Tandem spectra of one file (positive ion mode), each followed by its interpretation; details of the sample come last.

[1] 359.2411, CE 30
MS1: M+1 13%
70.065:6[C4H8N+] 86.097:3 113.071:3 114.067:3 115.087:5[C5H11N2O+] 158.093:3 175.120:6[C6H15N4O2+] 187.108:2 211.120:18[C9H15N4O2+] 228.146:6[C9H18N5O2+] 229.130:4[C9H17N4O3+] 246.157:74[C9H20N5O3+] 271.177:10[C12H23N4O3+ (C3H8N2O lost)] 359.241:100[precursor]
Interpretation: Tentatively alanylisoleucylarginine, CCC(C)C(NC(=O)C(C)N)C(=O)NC(CCCN=C(N)N)C(=O)O or a related isomer (C15H30N6O4, [M+H]+). Estimated probability 0.51. It comes off at 8.9 min.

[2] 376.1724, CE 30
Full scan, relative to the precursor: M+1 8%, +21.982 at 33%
69.070:3 86.097:100[C5H12N+] 102.055:3 148.061:26[C5H10NO4+] 183.114:8[C9H15N2O2+] 185.056:5[C7H9N2O4+] 197.908:7 201.124:22[C9H17N2O3+] 229.119:33[C10H17N2O4+] 245.078:4[C9H13N2O6+] 263.088:43[C9H15N2O7+] 376.172:3[precursor]
Interpretation: Tentatively Ile-Asp-Glu, CCC(C)C(N)C(=O)NC(CC(=O)O)C(=O)NC(CCC(=O)O)C(=O)O or a related isomer (C15H25N3O8, [M+H]+). Estimated probability 0.52. It comes off at 9.0 min.
Ranked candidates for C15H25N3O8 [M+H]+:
- Ile-Asp-Glu, CCC(C)C(N)C(=O)NC(CC(=O)O)C(=O)NC(CCC(=O)O)C(=O)O: 38%
- Leu-Asp-Glu, CC(C)CC(N)C(=O)NC(CC(=O)O)C(=O)NC(CCC(=O)O)C(=O)O: 5%
- other: 57%

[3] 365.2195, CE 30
84.081:14[C5H10N+] 120.081:11[C8H10N+] 129.103:86[C6H13N2O+] 185.043:25[C6H7N3O4+•] 203.053:100 218.151:9[C9H20N3O3+] 276.172:12[C15H22N3O2+ (C3H7NO2 lost)]
Interpretation: Ion formula C18H29N4O4+; adduct and structure open. This scan alone may not settle the call. Estimated probability 0.98. The spectrum may be mixed. It comes off at 9.1 min.

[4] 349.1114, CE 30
78.946:2 203.053:10[C6H12NaO6+] 232.167:1 287.159:1 349.112:100[precursor]
Interpretation: Likely formula C12H22O10 ([M+Na]+, ion C12H22NaO10+). Estimated probability 0.78. It comes off at 9.1 min.
Ranked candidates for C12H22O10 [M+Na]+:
- Neohesperidose, CC1OC(OC2C(O)OC(CO)C(O)C2O)C(O)C(O)C1O: 30%
- Robinose, CC1OC(OCC2OC(O)C(O)C(O)C2O)C(O)C(O)C1O: 8%
- beta-Glcp-(1->3)-Fucp, CC1OC(O)C(O)C(OC2OC(CO)C(O)C(O)C2O)C1O: 5%
- other: 57%

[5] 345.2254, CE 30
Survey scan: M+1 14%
60.056:4 70.065:9[C4H8N+] 75.055:2 86.096:4[C5H12N+] 112.087:3[C5H10N3+] 115.087:4[C5H11N2O+] 140.082:6[C6H10N3O+] 152.081:2 158.093:3[C6H12N3O2+] 173.092:3[C7H13N2O3+] 197.104:16[C8H13N4O2+] 214.131:4[C8H16N5O2+] 215.115:5[C8H15N4O3+] 232.141:66[C8H18N5O3+] 271.176:6[C12H23N4O3+ (C2H6N2O lost)] 286.176:2 328.200:3[C14H26N5O4+ (NH3 lost)] 345.225:100[precursor]
Interpretation: Tentatively Gly-Arg-Ile, CCC(C)C(NC(=O)C(CCCN=C(N)N)NC(=O)CN)C(=O)O or a related isomer (C14H28N6O4, [M+H]+). Class: Polypeptides. Estimated probability 0.51. It comes off at 9.1 min.

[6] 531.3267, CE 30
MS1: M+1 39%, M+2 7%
59.034:2 59.037:1 70.065:7[C4H8N+] 74.060:6[C3H8NO+] 112.087:2[C5H10N3+] 113.072:1[C5H9N2O+] 115.087:8[C5H11N2O+] 133.853:1 143.082:4[C6H11N2O2+] 173.092:1[C7H13N2O3+] 175.120:3[C6H15N4O2+] 199.108:1[C9H15N2O3+] 215.140:2[C10H19N2O3+] 223.119:1 229.156:1[C11H21N2O3+] 241.131:8[C10H17N4O3+] 259.141:3 271.177:6[C12H23N4O3+] 372.224:2 400.235:2 418.243:30[C16H32N7O6+] 447.084:1 531.327:100[precursor]
Interpretation: Likely formula C22H42N8O7 ([M+H]+, ion C22H43N8O7+). Estimated probability 0.90. It comes off at 9.1 min.
Ranked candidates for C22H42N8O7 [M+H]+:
- CC(C)CC(NC(=O)C(CCCNC(=N)N)NC(=O)C(NC(=O)C(C)NC(=O)C(C)N)C(C)O)C(=O)O (in silico): 8%
- CCC(C)C(NC(=O)C(CCCNC(=N)N)NC(=O)C(NC(=O)C(C)NC(=O)C(C)N)C(C)O)C(=O)O (in silico): 4%
- other: 88%

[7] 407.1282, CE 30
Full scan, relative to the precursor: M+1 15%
245.075:61[C7H14N2NaO6+] 305.085:4[C10H18NaO9+] 407.128:100[precursor]
Interpretation: Likely formula C13H24N2O11 ([M+Na]+, ion C13H24N2NaO11+). Estimated probability 0.85. It comes off at 9.2 min.

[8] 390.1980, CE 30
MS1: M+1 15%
56.713:10 94.138:11 102.452:12 183.087:100[C6H15O6+] 308.978:13
Interpretation: Likely formula C14H28O11 ([M+NH4]+, ion C14H32NO11+). This scan alone may not settle the call. Estimated probability 0.91. It comes off at 9.2 min.

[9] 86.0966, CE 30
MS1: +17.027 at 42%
58.065:2[C3H8N+ (C2H4 lost)] 69.070:10[C5H9+ (NH3 lost)] 86.097:100[precursor]
Interpretation: Likely formula C5H11N ([M+H]+, ion C5H12N+). Estimated probability 0.87. It comes off at 9.2 min.
Ranked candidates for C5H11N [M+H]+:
- Piperidine, C1CCNCC1: 18%
- other: 82%

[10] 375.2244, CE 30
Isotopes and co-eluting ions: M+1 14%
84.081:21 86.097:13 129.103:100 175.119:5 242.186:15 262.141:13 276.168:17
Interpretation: Formula candidates: C16H31N4O6+ (score 0.73, explains 94%). Top candidate: [M+H]+ of C16H30N4O6. If C16H31N4O6+: fragments: 262.141 C10H20N3O5+, 242.186 C12H24N3O2+, 175.119 C6H15N4O2+, 129.103 C6H13N2O+, 86.097 C5H12N+, 84.081 C5H10N+. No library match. It comes off at 9.4 min.

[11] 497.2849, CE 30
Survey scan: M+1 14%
54.935:1 70.065:16[C4H8N+] 91.022:2 115.087:2[C5H11N2O+] 127.087:2[C6H11N2O+] 141.102:3[C7H13N2O+] 155.082:3[C7H11N2O2+] 169.097:3[C8H13N2O2+] 175.120:3 212.141:3[C10H18N3O2+] 229.129:2[C7H15N7O2+•] 255.146:8[C11H19N4O3+] 269.162:2[C12H21N4O3+] 272.172:3[C11H22N5O3+] 312.167:3[C13H22N5O4+] 326.184:2[C14H24N5O4+] 383.205:2[C16H27N6O5+] 409.221:5[C18H29N6O5+ (C3H8N2O lost)] 469.765:2 479.274:7[C21H35N8O5+ (H2O lost)] 480.258:8[C21H34N7O6+ (NH3 lost)] 497.284:100[precursor]
Interpretation: Best ion formula, uncertain: C21H37N8O6+. Estimated probability 0.51. It comes off at 9.5 min.
Ranked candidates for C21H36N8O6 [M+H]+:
- Enterostatin, CC(N)C(=O)N1CCCC1C(=O)NCC(=O)N1CCCC1C(=O)NC(CCCNC(=N)N)C(=O)O: 35%
- other: 65%

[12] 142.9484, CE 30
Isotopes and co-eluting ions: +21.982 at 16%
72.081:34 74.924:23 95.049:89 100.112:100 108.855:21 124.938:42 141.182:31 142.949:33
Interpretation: Losses from the precursor: H2O to 124.938. Formula: undetermined. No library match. It comes off at 9.5 min.

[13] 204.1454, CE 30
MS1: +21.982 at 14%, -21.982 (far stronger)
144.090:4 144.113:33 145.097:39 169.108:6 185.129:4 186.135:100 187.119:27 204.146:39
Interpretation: Losses from the precursor: NH3 to 187.119, H2O to 186.135. Fragments with one fitting formula: 145.097 C6H13N2O2+, 144.113 C6H14N3O+. Formula: undetermined. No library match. It comes off at 9.6 min.

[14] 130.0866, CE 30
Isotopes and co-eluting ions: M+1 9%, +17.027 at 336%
70.065:4[C4H8N+ (C2H4O2 lost)] 84.081:100[C5H10N+ (CH2O2 lost)] 130.087:35[precursor]
Interpretation: Likely formula C6H11NO2 ([M+H]+, ion C6H12NO2+). Class: Carboxylic acids and derivatives. Estimated probability 0.97. It comes off at 9.7 min.

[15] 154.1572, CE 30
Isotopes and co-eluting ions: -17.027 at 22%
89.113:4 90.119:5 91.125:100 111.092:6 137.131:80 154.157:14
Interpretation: Losses from the precursor: NH3 to 137.131. Formula: undetermined. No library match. It comes off at 9.7 min.

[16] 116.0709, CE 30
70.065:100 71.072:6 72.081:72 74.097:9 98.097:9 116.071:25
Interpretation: Losses from the precursor: CO2 to 72.081, CH2O2 to 70.065. Fragments with one fitting formula: 72.081 C4H10N+, 70.065 C4H8N+. Commonly read as 70.065 (proline immonium), though other structures fit. Formula: undetermined. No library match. The spectrum may be mixed. It comes off at 9.7 min.

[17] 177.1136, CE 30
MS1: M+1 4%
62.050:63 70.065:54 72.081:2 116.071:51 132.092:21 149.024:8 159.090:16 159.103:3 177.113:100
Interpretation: Losses from the precursor: CH3NO to 132.092. Fragments with one fitting formula: 70.065 C4H8N+. Commonly read as 70.065 (proline immonium), though other structures fit. Formula: undetermined. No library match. It comes off at 9.8 min.

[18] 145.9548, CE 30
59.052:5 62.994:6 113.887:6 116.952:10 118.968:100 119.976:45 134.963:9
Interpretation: Reads as inorganic or metal-containing ion. Estimated probability 0.80. It comes off at 9.8 min.

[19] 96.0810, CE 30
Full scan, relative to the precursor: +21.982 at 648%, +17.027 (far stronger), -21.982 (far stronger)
72.038:3 79.054:10[C6H7+ (NH3 lost)] 81.058:20 96.081:100[precursor]
Interpretation: Likely formula C6H9N ([M+H]+, ion C6H10N+). Estimated probability 0.78. It comes off at 10.2 min.
Ranked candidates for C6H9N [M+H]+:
- 2,5-Dimethyl-1H-pyrrole, Cc1ccc(C)[nH]1: 41%
- other: 59%

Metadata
Sample origin: Homo sapiens
Acquired on: Thermo Q Exactive Plus Orbitrap
Method: HILIC, positive mode
Material: jejunum lumen supernatant
Time: time point 2
This injection: factor: Time point 2
Data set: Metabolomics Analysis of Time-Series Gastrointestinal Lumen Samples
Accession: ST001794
